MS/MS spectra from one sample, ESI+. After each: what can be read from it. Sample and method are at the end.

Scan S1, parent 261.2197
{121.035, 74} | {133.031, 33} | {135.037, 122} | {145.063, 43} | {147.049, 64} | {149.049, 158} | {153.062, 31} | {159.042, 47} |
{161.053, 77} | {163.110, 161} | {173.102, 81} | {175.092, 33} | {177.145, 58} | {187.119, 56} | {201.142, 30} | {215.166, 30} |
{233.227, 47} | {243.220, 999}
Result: Ion formula C18H29O+; adduct and structure open. This scan alone may not settle the call. Much of the strong signal is not assigned to this ion. Retention time: 1154 s.

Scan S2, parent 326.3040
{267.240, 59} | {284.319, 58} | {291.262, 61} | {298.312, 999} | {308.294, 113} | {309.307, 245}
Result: Ion formula C20H40NO2+; adduct and structure open. This scan alone may not settle the call. Retention time: 1152 s.

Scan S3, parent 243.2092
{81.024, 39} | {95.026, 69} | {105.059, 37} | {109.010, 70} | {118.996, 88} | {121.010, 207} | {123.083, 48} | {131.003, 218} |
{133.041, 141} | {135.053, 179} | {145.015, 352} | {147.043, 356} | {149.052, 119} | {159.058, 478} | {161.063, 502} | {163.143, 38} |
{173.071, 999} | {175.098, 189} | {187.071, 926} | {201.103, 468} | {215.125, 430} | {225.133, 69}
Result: Ion formula C18H27+; adduct and structure open. This scan alone may not settle the call. Much of the strong signal is not assigned to this ion. Retention time: 1154 s.

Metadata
Source: Homo sapiens
Mass spectrometer: LTQ Orbitrap Velos
Material: Calu-3 2B4 cells
Time: 7 hours
Method: lipidomics, positive mode
Treatment: mock infection
Study: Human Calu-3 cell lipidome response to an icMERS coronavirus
